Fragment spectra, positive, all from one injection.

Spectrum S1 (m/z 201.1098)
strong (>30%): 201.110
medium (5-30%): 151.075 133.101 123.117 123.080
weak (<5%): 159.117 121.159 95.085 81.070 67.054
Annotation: Fragments with one fitting formula: 123.080 C8H11O+. Retention 1432 s.

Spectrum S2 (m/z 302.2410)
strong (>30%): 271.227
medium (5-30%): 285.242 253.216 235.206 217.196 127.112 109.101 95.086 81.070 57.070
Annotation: Fragments with one fitting formula: 95.086 C7H11+, 81.070 C6H9+, 57.070 C4H9+. Retention 1439 s.

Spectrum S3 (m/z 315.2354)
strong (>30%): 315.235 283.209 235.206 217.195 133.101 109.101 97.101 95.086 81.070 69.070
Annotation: Losses from the precursor: CH4O to 283.209. Fragments with one fitting formula: 109.101 C8H13+, 97.101 C7H13+, 95.086 C7H11+, 81.070 C6H9+, 69.070 C5H9+. Candidate ion formulas, none certain: C18H35O2S+ 0.88. Retention 1437 s.

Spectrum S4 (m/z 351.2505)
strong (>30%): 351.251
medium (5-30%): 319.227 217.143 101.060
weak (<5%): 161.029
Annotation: Tentative composition C19H36NaO4+. Another ion of the same compound would help confirm this. Estimated probability 0.78. Retention 1432 s.

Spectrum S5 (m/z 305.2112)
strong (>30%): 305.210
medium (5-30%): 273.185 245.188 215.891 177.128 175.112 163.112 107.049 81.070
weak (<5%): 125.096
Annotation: Losses from the precursor: CH4O to 273.185. Tentative composition C19H29O3+. Estimated probability 0.69. Retention 1437 s.
Chance of each structure: CCC=CC=C1C(=O)C=CC1CCCCCCCC(=O)OC as [M+H]+ 11%; CC=CC(O)CC1C(=O)C=CC1CCCCCCCC(=O)OC as [M+H-H2O]+ 6%; not listed 83%

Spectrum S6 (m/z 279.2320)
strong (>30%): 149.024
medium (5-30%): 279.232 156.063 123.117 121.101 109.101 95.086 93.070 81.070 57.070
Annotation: Composition C18H31O2+; not identified further. Retention 1436 s.

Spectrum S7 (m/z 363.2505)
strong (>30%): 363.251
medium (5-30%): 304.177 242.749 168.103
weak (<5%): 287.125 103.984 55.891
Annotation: Tentative composition C20H36NaO4+. This scan alone may not settle the call. Retention 1442 s.

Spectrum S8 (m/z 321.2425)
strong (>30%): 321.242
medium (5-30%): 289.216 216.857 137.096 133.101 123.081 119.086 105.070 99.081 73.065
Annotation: Losses from the precursor: CH4O to 289.216. Ion C20H33O3+, likely [M+H]+ of C20H32O3; structure open. Estimated probability 0.83. Retention 1441 s.

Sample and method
Source given for the study: environmental samples
Preparation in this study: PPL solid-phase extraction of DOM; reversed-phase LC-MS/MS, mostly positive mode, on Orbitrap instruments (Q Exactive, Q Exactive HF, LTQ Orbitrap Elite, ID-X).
Material: algae extract 45% in marine DOM
Method: laboratory 24
Extract: PPL solid-phase extraction
Title: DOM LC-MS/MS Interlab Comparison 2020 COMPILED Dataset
